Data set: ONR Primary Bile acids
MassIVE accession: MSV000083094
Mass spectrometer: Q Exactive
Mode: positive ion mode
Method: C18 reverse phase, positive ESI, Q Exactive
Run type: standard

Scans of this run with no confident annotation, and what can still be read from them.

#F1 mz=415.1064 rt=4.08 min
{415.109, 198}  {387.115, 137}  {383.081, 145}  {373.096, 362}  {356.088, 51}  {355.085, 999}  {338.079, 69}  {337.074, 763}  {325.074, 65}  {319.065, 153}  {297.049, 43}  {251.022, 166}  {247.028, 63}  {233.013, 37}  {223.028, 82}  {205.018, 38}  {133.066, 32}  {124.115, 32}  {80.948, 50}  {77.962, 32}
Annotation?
Mass differences fit CH4O to 383.081, C2H2O to 373.096, C2H4O2 to 355.085. No formula scored well. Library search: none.

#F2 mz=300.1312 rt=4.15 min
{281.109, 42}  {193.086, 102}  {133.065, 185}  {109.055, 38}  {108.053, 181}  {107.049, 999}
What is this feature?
[M+H]+ of C18H18O4, probably Enterolactone, O=C1OCC(Cc2cccc(O)c2)C1Cc1cccc(O)c1. Class: Furanoid lignans. What was isolated is the M+1 isotope of that ion. Estimated probability 0.81.

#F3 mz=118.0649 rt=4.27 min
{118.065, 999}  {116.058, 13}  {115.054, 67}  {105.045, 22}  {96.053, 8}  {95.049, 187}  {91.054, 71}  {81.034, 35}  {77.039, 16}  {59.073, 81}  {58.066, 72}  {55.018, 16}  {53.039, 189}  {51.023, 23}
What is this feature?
Ion formula C8H8N+; adduct and structure open.

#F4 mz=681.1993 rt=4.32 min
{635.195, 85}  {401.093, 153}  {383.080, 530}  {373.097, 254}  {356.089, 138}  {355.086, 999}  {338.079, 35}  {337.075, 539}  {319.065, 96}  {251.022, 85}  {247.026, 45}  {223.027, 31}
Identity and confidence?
Candidate ion formulas, none certain: C38H34ClN2O8+, score 0.16. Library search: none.

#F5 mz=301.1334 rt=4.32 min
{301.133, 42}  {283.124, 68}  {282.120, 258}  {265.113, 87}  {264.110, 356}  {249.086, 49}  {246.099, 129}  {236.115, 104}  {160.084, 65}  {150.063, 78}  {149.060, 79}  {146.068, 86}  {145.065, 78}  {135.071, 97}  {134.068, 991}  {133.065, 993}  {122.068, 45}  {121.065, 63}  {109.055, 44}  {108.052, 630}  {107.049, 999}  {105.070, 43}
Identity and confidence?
Fragments with one fitting formula: 121.065 C8H9O+, 107.049 C7H7O+. No formula scored well. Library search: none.

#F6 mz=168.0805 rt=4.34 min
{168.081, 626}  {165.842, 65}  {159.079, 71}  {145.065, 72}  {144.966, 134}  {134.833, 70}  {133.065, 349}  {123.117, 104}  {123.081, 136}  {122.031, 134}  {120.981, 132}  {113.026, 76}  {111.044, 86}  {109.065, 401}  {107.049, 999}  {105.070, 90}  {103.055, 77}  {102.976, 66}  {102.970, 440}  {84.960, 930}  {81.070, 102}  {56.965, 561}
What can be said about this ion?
Best ion formula, uncertain: C12H10N+. Possibly formed in the source. Some main peaks are unassigned, so the spectrum may be mixed.

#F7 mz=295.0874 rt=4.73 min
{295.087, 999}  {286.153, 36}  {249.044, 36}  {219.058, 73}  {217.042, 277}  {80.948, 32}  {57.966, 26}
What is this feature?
Mass differences fit C6H6 to 217.042. Candidate ion formulas, none certain: C18H16O2P+, score 0.30; C19H16ClO+, score 0.09. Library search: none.

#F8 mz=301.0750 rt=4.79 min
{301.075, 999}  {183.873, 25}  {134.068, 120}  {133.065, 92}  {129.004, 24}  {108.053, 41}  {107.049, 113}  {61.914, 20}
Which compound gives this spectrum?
C14H13N4O2S+; most likely C14H12N4O2S as [M+H]+. No structure assigned.

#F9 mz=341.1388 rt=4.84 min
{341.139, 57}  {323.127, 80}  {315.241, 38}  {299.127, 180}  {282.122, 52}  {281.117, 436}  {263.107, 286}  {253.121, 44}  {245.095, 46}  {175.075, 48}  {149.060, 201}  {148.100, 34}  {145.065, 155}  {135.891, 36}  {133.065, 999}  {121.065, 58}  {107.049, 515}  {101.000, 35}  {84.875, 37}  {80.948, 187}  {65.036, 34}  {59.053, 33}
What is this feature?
Mass differences fit C2H4O2 to 281.117. Candidate ion formulas, none certain: C20H21O5+, score 0.84. If C20H21O5+: peaks explained: 323.127 C20H19O4+, 299.127 C18H19O4+, 281.117 C18H17O3+, 263.107 C18H15O2+, 245.095 C18H13O+, 175.075 C11H11O2+, 149.060 C9H9O2+, 145.065 C10H9O+, 133.065 C9H9O+, 121.065 C8H9O+, 107.049 C7H7O+. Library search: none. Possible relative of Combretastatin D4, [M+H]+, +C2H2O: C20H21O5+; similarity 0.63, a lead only.

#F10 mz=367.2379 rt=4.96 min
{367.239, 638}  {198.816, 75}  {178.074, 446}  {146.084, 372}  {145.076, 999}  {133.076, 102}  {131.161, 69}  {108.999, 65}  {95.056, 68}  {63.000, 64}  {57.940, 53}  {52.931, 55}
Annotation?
C23H31N2O2+; most likely C23H30N2O2 as [M+H]+. No structure assigned. Estimated probability 0.89.
Candidates for C23H30N2O2 [M+H]+, with the chance of each: Piminodine, CCOC(=O)C1(c2ccccc2)CCN(CCCNc2ccccc2)CC1 0.11 | none of these 0.89
Fragment ions: 133.076: C8H9N2+ | 145.076: C9H9N2+ | 146.084: C9H10N2+• | 178.074: C9H10N2O2+• | 367.239: C23H31N2O2+ (precursor)

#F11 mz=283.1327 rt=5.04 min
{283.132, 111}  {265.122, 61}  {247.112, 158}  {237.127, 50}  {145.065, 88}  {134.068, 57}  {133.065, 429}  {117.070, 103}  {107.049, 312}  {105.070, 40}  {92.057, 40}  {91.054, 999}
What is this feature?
Tentatively 4-benzyl-3-[(4-hydroxyphenyl)methyl]oxolan-2-one, O=C1OCC(Cc2ccccc2)C1Cc1ccc(O)cc1 or a related isomer (C18H18O3, [M+H]+). Class: Furanoid lignans. Estimated probability 0.51.
Candidates for C18H18O3 [M+H]+, with the chance of each: 4-benzyl-3-[(3-hydroxyphenyl)methyl]oxolan-2-one, O=C1OCC(Cc2ccccc2)C1Cc1cccc(O)c1 0.25 | 3-benzyl-4-[(3-hydroxyphenyl)methyl]oxolan-2-one, O=C1OCC(Cc2cccc(O)c2)C1Cc1ccccc1 (in silico) 0.08 | 4-benzyl-3-[(4-hydroxyphenyl)methyl]oxolan-2-one, O=C1OCC(Cc2ccccc2)C1Cc1ccc(O)cc1 0.03 | O=C1OCC(Cc2ccc(O)cc2)C1Cc1ccccc1 (in silico) 0.03 | none of these 0.61
Fragment ions: 91.054: C7H7+ (C11H12O3 lost) | 105.070: C8H9+ (C10H10O3 lost) | 107.049: C7H7O+ (C11H12O2 lost) | 117.070: C9H9+ (C9H10O3 lost) | 133.065: C9H9O+ (C9H10O2 lost) | 145.065: C10H9O+ (C8H10O2 lost) | 237.127: C17H17O+ (CH2O2 lost) | 247.112: C18H15O+ (2 H2O lost) | 265.122: C18H17O2+ (H2O lost) | 283.132: C18H19O3+ (precursor)

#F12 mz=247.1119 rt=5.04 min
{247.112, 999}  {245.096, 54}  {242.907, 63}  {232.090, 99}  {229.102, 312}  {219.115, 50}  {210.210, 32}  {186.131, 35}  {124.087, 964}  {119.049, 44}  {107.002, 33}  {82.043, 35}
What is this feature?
Best ion formula, uncertain: C18H15O+. Another ion of the same compound would help confirm this.

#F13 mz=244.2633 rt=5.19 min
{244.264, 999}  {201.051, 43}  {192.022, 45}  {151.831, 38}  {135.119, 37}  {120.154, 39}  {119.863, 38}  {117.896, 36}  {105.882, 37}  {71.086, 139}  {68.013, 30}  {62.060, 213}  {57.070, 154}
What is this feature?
Best ion formula, uncertain: C15H34NO+. This spectrum alone may not be enough to confirm it. Estimated probability 0.70.
Candidates for C15H33NO [M+H]+, with the chance of each: 2-(tridecan-2-ylamino)ethanol, CCCCCCCCCCCC(C)NCCO 0.10 | none of these 0.90
Fragment ions: 57.070: C4H9+ (C11H25NO lost) | 62.060: C2H8NO+ (C13H26 lost) | 71.086: C5H11+ (C10H23NO lost) | 244.264: C15H34NO+ (precursor)

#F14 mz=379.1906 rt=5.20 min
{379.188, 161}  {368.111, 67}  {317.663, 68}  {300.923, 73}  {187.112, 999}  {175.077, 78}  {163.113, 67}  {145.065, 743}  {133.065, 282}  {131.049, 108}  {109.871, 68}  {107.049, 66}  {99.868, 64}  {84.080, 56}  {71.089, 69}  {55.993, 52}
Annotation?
Candidate ion formulas, none certain: C24H27O4+, score 0.75. Top candidate: [M+H]+ of C24H26O4. If C24H27O4+: main product ions: 187.112 C13H15O+, 145.065 C10H9O+, 133.065 C9H9O+, 131.049 C9H7O+, 107.049 C7H7O+. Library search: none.

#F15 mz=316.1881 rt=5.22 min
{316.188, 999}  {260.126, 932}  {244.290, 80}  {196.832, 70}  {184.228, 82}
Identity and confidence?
C17H27NNaO3+; most likely C17H27NO3 as [M+Na]+. No structure assigned. Estimated probability 0.78.
Fragment ions: 260.126: C13H19NNaO3+ (C4H8 lost) | 316.188: C17H27NNaO3+ (precursor)

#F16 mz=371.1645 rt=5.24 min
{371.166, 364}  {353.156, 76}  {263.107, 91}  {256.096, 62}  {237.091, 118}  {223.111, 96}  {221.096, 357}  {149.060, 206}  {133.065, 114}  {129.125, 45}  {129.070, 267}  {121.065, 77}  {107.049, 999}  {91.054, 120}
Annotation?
Candidate ion formulas, none certain: C25H23O3+, score 0.88. If C25H23O3+: fragment formulas: 263.107 C18H15O2+, 237.091 C16H13O2+, 223.111 C16H15O+, 221.096 C16H13O+, 149.060 C9H9O2+, 133.065 C9H9O+, 129.070 C10H9+, 121.065 C8H9O+, 107.049 C7H7O+, 91.054 C7H7+. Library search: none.

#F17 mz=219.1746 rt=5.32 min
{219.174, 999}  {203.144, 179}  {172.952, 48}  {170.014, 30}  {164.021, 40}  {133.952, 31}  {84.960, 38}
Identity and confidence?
Candidate ion formulas, none certain: C15H23O+, score 0.17. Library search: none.

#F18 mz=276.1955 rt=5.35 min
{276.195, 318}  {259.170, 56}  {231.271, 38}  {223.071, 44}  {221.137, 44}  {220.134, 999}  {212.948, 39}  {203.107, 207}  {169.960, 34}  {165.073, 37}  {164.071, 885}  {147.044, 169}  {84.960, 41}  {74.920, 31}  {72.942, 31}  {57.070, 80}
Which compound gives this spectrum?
C17H26NO2+; most likely C17H25NO2 as [M+H]+. No structure assigned. Estimated probability 0.82.
Candidates for C17H25NO2 [M+H]+, with the chance of each: N-(3,5-ditert-butyl-4-hydroxyphenyl)prop-2-enamide, C=CC(=O)Nc1cc(C(C)(C)C)c(O)c(C(C)(C)C)c1 0.24 | 2,6-ditert-butyl-4-(2-isocyanatoethyl)phenol, CC(C)(C)c1cc(CCN=C=O)cc(C(C)(C)C)c1O 0.05 | 2,6-ditert-butyl-4-(4,5-dihydro-1,3-oxazol-2-yl)phenol, CC(C)(C)c1cc(C2=NCCO2)cc(C(C)(C)C)c1O 0.03 | none of these 0.68
Fragment ions: 57.070: C4H9+ | 147.044: C9H7O2+ (C8H19N lost) | 164.071: C9H10NO2+ (C8H16 lost) | 203.107: C13H15O2+ (C4H11N lost) | 220.134: C13H18NO2+ (C4H8 lost) | 259.170: C17H23O2+ (NH3 lost) | 276.195: C17H26NO2+ (precursor)

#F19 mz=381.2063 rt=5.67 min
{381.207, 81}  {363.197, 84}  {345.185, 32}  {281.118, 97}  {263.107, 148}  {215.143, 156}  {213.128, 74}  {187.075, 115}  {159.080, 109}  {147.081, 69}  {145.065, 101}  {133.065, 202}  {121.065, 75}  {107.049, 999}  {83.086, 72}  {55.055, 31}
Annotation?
C24H29O4+; most likely C24H28O4 as [M+H]+. No structure assigned. Estimated probability 0.72.
Candidates for C24H28O4 [M+H]+, with the chance of each: Diethylstilbestrol dipropionate, CCC(=O)Oc1ccc(C(CC)=C(CC)c2ccc(OC(=O)CC)cc2)cc1 0.33 | none of these 0.67
Fragment ions: 83.086: C6H11+ | 107.049: C7H7O+ | 121.065: C8H9O+ | 133.065: C9H9O+ | 145.065: C10H9O+ | 147.081: C10H11O+ | 159.080: C11H11O+ | 187.075: C12H11O2+ (C12H18O2 lost) | 213.128: C15H17O+ (C9H12O3 lost) | 215.143: C15H19O+ (C9H10O3 lost) | 263.107: C18H15O2+ (C6H14O2 lost) | 281.118: C18H17O3+ (C6H12O lost) | 381.207: C24H29O4+ (precursor)

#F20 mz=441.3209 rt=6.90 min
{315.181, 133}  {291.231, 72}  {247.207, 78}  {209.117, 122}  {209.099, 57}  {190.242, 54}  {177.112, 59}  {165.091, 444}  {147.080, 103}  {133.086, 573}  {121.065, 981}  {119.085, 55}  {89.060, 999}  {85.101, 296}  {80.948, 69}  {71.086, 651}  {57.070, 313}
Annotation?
Tentatively CCCCCCCCCc1ccc(OCCOCCOCCOCCOCCO)cc1 or a related isomer (C25H44O6, [M+H]+). Estimated probability 0.52.
Candidates for C25H44O6 [M+H]+, with the chance of each: CCCCCCCCCc1ccc(OCCOCCOCCOCCOCCO)cc1 0.28 | CCCCCCC(C)(C)c1ccc(OCCOCCOCCOCCOCCO)cc1 0.14 | none of these 0.58
Fragment ions: 57.070: C4H9+ | 71.086: C5H11+ | 85.101: C6H13+ | 119.085: C9H11+ | 121.065: C8H9O+ | 147.080: C10H11O+ | 165.091: C10H13O2+ | 209.117: C12H17O3+ | 291.231: C19H31O2+ (C6H14O4 lost) | 315.181: C16H27O6+ (C9H18 lost)

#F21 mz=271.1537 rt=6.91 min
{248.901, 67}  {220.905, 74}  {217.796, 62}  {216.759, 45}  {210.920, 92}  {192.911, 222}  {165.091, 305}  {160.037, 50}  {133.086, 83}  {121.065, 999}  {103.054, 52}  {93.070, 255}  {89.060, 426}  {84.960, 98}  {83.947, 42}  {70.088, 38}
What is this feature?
[M+H]+ of C14H22O5, probably 2-[2-[2-(2-phenoxyethoxy)ethoxy]ethoxy]ethanol, OCCOCCOCCOCCOc1ccccc1. Estimated probability 0.74.
Candidates for C14H22O5 [M+H]+, with the chance of each: 2-[2-[2-(2-phenoxyethoxy)ethoxy]ethoxy]ethanol, OCCOCCOCCOCCOc1ccccc1 0.74 | none of these 0.26
Fragment ions: 89.060: C4H9O2+ (C10H14O3 lost) | 93.070: C7H9+ (C7H14O5 lost) | 103.054: C8H7+ (C6H16O5 lost) | 121.065: C8H9O+ (C6H14O4 lost) | 133.086: C6H13O3+ (C8H10O2 lost) | 165.091: C10H13O2+ (C4H10O3 lost)

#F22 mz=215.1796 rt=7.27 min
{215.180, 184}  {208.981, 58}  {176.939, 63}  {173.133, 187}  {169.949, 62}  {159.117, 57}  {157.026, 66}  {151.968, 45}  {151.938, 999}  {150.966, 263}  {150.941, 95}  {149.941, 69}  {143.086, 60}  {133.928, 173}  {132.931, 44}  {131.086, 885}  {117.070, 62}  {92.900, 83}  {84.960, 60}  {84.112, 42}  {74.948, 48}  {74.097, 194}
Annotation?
Best ion formula, uncertain: C16H23+. This spectrum alone may not be enough to confirm it. Some main peaks are unassigned, so the spectrum may be mixed.
